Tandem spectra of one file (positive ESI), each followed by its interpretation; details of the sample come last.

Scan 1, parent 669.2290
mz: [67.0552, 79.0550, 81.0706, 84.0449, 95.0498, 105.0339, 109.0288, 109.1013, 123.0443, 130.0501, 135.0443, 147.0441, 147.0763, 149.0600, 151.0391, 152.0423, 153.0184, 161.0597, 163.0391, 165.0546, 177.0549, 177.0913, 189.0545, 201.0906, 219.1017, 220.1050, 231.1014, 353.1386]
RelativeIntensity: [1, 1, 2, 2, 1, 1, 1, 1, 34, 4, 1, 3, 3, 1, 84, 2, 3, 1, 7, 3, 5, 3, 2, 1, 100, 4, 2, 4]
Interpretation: Ranked ion formulas (unconfirmed): C33H37N2O13+ 0.14. By mass alone: 123.0443 C7H7O2+. Collision energy 27.5.

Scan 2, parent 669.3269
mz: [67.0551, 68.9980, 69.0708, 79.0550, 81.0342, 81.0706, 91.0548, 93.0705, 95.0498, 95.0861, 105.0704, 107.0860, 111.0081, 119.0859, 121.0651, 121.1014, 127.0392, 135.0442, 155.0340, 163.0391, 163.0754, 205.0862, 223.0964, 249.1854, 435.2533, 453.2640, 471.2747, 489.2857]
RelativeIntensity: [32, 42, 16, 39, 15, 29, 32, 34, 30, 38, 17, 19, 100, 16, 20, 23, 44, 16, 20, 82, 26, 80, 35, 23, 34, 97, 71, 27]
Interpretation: Ranked ion formulas (unconfirmed): C37H49O11+ 0.66. If right, neutral C37H48O11, [M+H]+. If C37H49O11+: main product ions: 489.2857 C28H41O7+, 471.2747 C28H39O6+, 453.2640 C28H37O5+, 435.2533 C28H35O4+, 249.1854 C16H25O2+, 223.0964 C12H15O4+, 205.0862 C12H13O3+, 163.0754 C10H11O2+, 163.0391 C9H7O3+, 155.0340 C7H7O4+, 135.0442 C8H7O2+, 127.0392 C6H7O3+, 121.1014 C9H13+, 121.0651 C8H9O+, 119.0859 C9H11+, 111.0081 C5H3O3+, 107.0860 C8H11+, 105.0704 C8H9+, 95.0861 C7H11+, 95.0498 C6H7O+, 93.0705 C7H9+, 91.0548 C7H7+, 81.0706 C6H9+, 81.0342 C5H5O+, 79.0550 C6H7+, 69.0708 C5H9+, 68.9980 C3HO2+, 67.0551 C5H7+. Collision energy 27.5.

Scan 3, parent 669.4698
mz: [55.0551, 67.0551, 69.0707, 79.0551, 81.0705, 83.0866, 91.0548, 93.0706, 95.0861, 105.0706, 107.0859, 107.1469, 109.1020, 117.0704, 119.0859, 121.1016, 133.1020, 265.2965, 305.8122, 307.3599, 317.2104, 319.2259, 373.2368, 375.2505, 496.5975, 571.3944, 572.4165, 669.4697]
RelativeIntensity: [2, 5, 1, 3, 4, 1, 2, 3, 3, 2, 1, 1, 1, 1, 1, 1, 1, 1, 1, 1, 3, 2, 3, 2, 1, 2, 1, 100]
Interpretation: By mass alone: 121.1016 C9H13+, 119.0859 C9H11+, 117.0704 C9H9+, 107.0859 C8H11+, 95.0861 C7H11+, 91.0548 C7H7+. Possible markers: 91.0548 (benzyl or tropylium). Collision energy 27.5.

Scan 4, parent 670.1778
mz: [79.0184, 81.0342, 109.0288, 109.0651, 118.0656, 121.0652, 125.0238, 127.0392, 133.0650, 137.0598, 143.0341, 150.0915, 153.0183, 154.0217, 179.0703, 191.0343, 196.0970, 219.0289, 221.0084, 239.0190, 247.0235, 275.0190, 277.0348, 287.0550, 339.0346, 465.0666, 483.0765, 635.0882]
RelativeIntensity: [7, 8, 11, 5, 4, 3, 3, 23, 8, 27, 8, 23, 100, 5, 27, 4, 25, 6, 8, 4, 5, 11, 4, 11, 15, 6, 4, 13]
annotation: ["C5H3O+", "C5H5O+", "C6H5O2+", "C7H9O+", "C8H8N+", null, null, "C6H7O3+", "C9H9O+", "C8H9O2+", "C6H7O4+", "C9H12NO+", "C7H5O4+", null, "C10H11O3+", "C10H7O4+", "C10H14NO3+", "C11H7O5+", null, null, "C12H7O6+", "C13H7O7+", null, "C15H11O6+", "C14H11O10+", "C20H17O13+", "C20H19O14+", null]
Interpretation: Ion formula probably C32H32NO15+. Estimated probability 0.59. Collision energy 27.5.

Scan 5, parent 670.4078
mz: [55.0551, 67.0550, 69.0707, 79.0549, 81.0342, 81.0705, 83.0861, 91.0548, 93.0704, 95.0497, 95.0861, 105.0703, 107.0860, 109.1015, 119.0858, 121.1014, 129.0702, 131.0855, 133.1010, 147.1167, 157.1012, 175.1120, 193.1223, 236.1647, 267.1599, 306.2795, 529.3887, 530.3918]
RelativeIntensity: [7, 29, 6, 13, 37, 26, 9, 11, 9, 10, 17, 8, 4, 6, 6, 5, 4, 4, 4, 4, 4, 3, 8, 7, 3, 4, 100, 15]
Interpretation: Ranked ion formulas (unconfirmed): C35H61NO9P+ 0.44. Neutral losses: C2H8NO4P to 529.3887. By mass alone: 119.0858 C9H11+, 109.1015 C8H13+, 105.0703 C8H9+, 95.0861 C7H11+, 95.0497 C6H7O+, 93.0704 C7H9+, 91.0548 C7H7+, 83.0861 C6H11+. Collision energy 27.5.

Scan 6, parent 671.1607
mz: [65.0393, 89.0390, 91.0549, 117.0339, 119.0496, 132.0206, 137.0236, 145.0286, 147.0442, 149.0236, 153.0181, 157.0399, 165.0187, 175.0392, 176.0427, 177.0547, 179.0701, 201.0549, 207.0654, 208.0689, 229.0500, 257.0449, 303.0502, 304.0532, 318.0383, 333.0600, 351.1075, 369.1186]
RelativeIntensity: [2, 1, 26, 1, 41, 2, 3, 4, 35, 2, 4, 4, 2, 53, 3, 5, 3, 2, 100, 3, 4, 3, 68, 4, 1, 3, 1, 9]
annotation: [null, null, "C7H7+", null, "C8H7O+", null, null, null, "C9H7O2+", null, null, null, null, "C10H7O3+", null, "C10H9O3+", null, null, "C11H11O4+", null, "C13H9O4+", null, "C15H11O7+", null, null, null, null, "C17H21O9+"]
Interpretation: Tentatively COc1cc(C=CC(=O)OCC2OC(Oc3c(-c4ccc(O)c(O)c4)oc4cc(O)cc(O)c4c3=O)C(O)C(O)C2O)cc(OC)c1O or a related isomer (C32H30O16, [M+H]+). Likely class: Flavonoids. Estimated probability 0.52. Collision energy 27.5.
Structure candidates for C32H30O16 [M+H]+, most likely first: COc1cc(C=CC(=O)OCC2OC(Oc3c(-c4ccc(O)c(O)c4)oc4cc(O)cc(O)c4c3=O)C(O)C(O)C2O)cc(OC)c1O: 0.34; COc1cc(C=CC(=O)OCC2OC(Oc3cc(O)c4c(=O)c(O)c(-c5ccc(O)c(O)c5)oc4c3)C(O)C(O)C2O)cc(OC)c1O (in silico): 0.08; none of these: 0.58

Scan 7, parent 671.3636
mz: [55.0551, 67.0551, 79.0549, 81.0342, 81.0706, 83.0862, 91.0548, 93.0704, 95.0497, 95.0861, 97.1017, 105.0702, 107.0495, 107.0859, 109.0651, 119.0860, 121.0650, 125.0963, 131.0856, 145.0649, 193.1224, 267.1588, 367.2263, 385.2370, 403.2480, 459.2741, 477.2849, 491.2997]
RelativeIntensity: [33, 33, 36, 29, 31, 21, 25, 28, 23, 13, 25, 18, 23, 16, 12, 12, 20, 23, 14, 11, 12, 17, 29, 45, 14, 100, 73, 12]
annotation: ["C4H7+", "C5H7+", "C6H7+", "C5H5O+", "C6H9+", "C6H11+", "C7H7+", "C7H9+", "C6H7O+", "C7H11+", "C7H13+", "C8H9+", "C7H7O+", "C8H11+", "C7H9O+", "C9H11+", "C8H9O+", "C8H13O+", "C10H11+", "C10H9O+", "C12H17O2+", "C15H23O4+", "C24H31O3+", "C24H33O4+", "C24H35O5+", "C27H39O6+", "C27H41O7+", "C28H43O7+"]
Interpretation: C34H55O13+; most likely C34H54O13 as [M+H]+. No structure assigned. Estimated probability 0.76. Collision energy 27.5.

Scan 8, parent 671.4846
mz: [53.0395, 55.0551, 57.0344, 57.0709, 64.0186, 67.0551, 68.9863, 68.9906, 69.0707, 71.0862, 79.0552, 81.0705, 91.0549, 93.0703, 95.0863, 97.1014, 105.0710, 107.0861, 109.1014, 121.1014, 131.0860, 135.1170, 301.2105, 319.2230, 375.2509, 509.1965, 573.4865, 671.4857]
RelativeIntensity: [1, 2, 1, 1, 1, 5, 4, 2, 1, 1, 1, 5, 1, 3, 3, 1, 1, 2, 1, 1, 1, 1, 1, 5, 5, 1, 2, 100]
annotation: ["C4H5+", "C4H7+", "C3H5O+", "C4H9+", null, "C5H7+", null, null, "C5H9+", "C5H11+", "C6H7+", "C6H9+", "C7H7+", "C7H9+", "C7H11+", "C7H13+", "C8H9+", "C8H11+", "C8H13+", "C9H13+", "C10H11+", "C10H15+", null, null, "C21H36NaO4+", null, "C35H66NaO4+ (C4H2O3 lost)", "C39H68NaO7+ precursor"]
Interpretation: Ion formula probably C39H68NaO7+. Collision energy 27.5.

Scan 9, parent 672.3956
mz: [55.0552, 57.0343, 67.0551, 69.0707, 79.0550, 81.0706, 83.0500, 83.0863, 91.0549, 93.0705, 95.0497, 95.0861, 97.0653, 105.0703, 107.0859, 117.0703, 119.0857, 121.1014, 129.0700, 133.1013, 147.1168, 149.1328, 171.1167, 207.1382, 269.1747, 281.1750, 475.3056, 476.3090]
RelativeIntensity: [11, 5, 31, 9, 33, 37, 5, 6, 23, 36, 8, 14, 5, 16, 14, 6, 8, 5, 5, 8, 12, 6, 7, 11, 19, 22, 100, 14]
annotation: ["C4H7+", "C3H5O+", "C5H7+", "C5H9+", "C6H7+", "C6H9+", "C5H7O+", "C6H11+", "C7H7+", "C7H9+", "C6H7O+", "C7H11+", "C6H9O+", "C8H9+", "C8H11+", "C9H9+", "C9H11+", "C9H13+", "C10H9+", "C10H13+", "C11H15+", "C11H17+", "C13H15+", "C13H19O2+", "C15H25O4+", "C16H25O4+", "C28H43O6+", null]
Interpretation: C34H58NO12+; most likely C34H54O12 as [M+NH4]+. No structure assigned. Estimated probability 0.87. Collision energy 27.5.

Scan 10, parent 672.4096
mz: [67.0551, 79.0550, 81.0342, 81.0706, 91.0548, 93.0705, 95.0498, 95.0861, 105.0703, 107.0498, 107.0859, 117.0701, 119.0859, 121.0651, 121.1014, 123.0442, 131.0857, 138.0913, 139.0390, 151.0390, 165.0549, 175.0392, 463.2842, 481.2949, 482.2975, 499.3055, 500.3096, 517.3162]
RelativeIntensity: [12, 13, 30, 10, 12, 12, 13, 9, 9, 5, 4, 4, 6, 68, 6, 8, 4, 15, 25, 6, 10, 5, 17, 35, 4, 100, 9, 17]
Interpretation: By mass alone: 139.0390 C7H7O3+, 138.0913 C8H12NO+, 123.0442 C7H7O2+, 121.1014 C9H13+, 121.0651 C8H9O+, 119.0859 C9H11+, 107.0498 C7H7O+, 105.0703 C8H9+, 95.0861 C7H11+, 95.0498 C6H7O+, 93.0705 C7H9+, 91.0548 C7H7+. Collision energy 27.5.

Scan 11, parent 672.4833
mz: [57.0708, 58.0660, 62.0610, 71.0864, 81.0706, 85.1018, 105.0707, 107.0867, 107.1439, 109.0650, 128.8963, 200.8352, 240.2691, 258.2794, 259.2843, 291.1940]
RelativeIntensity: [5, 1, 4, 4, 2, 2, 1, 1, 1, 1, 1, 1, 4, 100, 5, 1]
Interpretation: Ranked ion formulas (unconfirmed): C40H66NO7+ 0.21. Collision energy 27.5.

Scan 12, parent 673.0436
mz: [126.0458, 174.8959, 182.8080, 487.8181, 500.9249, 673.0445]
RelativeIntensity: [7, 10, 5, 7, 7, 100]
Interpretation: Reads as inorganic or metal-containing ion. Estimated probability 0.65. Collision energy 27.5.

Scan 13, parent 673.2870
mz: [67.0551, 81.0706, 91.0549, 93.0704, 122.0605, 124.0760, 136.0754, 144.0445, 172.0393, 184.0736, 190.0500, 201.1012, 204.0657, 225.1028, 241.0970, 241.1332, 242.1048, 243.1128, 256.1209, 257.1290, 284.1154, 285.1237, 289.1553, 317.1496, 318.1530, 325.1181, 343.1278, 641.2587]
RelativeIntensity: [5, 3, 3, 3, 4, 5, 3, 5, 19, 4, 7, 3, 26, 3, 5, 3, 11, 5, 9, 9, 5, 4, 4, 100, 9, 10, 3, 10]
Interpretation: Ranked ion formulas (unconfirmed): C36H41N4O9+ 0.15. By mass alone: 124.0760 C7H10NO+. Collision energy 27.5.

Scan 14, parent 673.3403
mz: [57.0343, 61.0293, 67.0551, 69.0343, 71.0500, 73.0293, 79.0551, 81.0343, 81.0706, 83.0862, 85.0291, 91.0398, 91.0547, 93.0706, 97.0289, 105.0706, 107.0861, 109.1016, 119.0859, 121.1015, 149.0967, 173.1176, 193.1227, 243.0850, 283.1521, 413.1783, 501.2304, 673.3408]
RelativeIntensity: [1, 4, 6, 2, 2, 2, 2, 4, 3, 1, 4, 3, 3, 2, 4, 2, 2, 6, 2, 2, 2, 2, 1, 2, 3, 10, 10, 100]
annotation: ["C3H5O+", "C2H5O2+", "C5H7+", "C4H5O+", "C4H7O+", "C3H5O2+", "C6H7+", "C5H5O+", "C6H9+", "C6H11+", "C4H5O2+", "C3H7O3+", "C7H7+", "C7H9+", "C5H5O2+", "C8H9+", "C8H11+", "C8H13+", "C9H11+", "C9H13+", "C10H13O+", "C9H17O3+", "C12H17O2+", "C9H16NaO6+", "C13H24NaO5+", "C18H30NaO9+", "C22H38NaO11+", "C31H54NaO14+ precursor"]
Interpretation: C31H54NaO14+; most likely C31H54O14 as [M+Na]+. No structure assigned. Estimated probability 0.83. Collision energy 27.5.

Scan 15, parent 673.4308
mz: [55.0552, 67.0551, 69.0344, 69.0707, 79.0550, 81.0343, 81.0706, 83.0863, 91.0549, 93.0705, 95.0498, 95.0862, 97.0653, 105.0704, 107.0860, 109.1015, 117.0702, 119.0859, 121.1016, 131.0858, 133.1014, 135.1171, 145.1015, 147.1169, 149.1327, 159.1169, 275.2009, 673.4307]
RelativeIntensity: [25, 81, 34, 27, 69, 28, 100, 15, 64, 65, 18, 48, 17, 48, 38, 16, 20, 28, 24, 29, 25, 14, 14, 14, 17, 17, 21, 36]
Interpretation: By mass alone: 159.1169 C12H15+, 149.1327 C11H17+, 147.1169 C11H15+, 145.1015 C11H13+, 135.1171 C10H15+, 133.1014 C10H13+, 131.0858 C10H11+, 121.1016 C9H13+, 119.0859 C9H11+, 117.0702 C9H9+, 109.1015 C8H13+, 107.0860 C8H11+, 105.0704 C8H9+, 97.0653 C6H9O+, 95.0862 C7H11+, 95.0498 C6H7O+, 93.0705 C7H9+. Collision energy 27.5.

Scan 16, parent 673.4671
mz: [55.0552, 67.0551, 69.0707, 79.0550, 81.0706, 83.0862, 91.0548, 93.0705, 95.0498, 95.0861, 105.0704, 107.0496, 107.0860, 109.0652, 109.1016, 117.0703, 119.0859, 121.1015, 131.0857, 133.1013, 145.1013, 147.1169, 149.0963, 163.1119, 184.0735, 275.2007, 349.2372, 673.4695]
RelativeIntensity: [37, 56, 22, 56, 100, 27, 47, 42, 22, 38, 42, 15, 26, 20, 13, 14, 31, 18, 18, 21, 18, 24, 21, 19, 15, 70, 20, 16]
annotation: ["C4H7+", "C5H7+", "C5H9+", "C6H7+", "C6H9+", "C6H11+", "C7H7+", "C7H9+", "C6H7O+", "C7H11+", "C8H9+", "C7H7O+", "C8H11+", "C7H9O+", "C8H13+", "C9H9+", "C9H11+", "C9H13+", "C10H11+", "C10H13+", "C11H13+", "C11H15+", "C10H13O+", "C11H15O+", "C9H12O4+•", "C18H27O2+", "C21H33O4+", "C40H65O8+ precursor"]
Interpretation: Ion formula probably C40H65O8+. Estimated probability 0.78. Collision energy 27.5.

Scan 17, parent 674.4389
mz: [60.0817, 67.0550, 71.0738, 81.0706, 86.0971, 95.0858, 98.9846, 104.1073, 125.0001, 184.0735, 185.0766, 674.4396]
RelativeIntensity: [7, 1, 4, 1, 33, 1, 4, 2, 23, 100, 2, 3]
annotation: ["C3H10N+", null, null, null, "C5H12N+", null, "H4O4P+", null, "C2H6O4P+", "C5H15NO4P+", null, "C35H65NO9P+ precursor"]
Interpretation: Ion formula probably C35H65NO9P+. Likely class: Glycerophospholipids. Estimated probability 0.90. Collision energy 27.5.

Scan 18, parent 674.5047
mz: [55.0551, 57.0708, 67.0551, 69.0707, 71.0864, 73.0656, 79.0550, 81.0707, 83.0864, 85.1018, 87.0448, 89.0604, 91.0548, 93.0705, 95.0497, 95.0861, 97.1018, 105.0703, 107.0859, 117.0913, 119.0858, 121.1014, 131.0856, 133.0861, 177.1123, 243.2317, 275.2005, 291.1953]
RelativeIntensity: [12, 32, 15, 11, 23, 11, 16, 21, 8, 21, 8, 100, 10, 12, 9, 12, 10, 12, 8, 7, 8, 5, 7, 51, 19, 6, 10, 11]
annotation: ["C4H7+", "C4H9+", "C5H7+", "C5H9+", "C5H11+", "C4H9O+", "C6H7+", "C6H9+", "C6H11+", "C6H13+", "C4H7O2+", "C4H9O2+", "C7H7+", "C7H9+", "C6H7O+", "C7H11+", "C7H13+", "C8H9+", "C8H11+", "C6H13O2+", "C9H11+", "C9H13+", "C10H11+", "C6H13O3+", "C8H17O4+", "C15H31O2+", "C18H27O2+", "C18H27O3+"]
Interpretation: C33H72NO12+; most likely C33H68O12 as [M+NH4]+. No structure assigned. Estimated probability 0.75. Collision energy 27.5.
Structure candidates for C33H68O12 [M+NH4]+, most likely first: CCCCCCCCCCCOCCOCCOCCOCCOCCOCCOCCOCCOCCOCCOCCO: 0.38; CCCCCCOCCOCCOCCOCCOCCOCCOCCOCCOCCOCCOCCOCCCCC: 0.11; CCCCCCCOCCOCCOCCOCCOCCOCCOCCOCCOCCOCCOCCOCCCC: 0.03; none of these: 0.48

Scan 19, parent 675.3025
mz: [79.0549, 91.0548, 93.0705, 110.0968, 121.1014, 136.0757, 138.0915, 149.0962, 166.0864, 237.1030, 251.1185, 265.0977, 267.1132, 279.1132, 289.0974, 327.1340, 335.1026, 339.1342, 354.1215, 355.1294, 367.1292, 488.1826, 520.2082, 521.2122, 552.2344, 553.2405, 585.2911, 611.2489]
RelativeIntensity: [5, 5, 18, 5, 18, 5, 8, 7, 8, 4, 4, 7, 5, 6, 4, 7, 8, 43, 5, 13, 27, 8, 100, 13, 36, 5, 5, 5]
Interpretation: By mass alone: 149.0962 C10H13O+, 138.0915 C8H12NO+, 121.1014 C9H13+, 110.0968 C7H12N+, 93.0705 C7H9+. Collision energy 27.5.

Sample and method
Source given for the study: Persicaria chinensis
MS platform: Q Exactive
Dataset: Reference metabolome of Persicaria chinensis, several tissues, redundant spectra removed
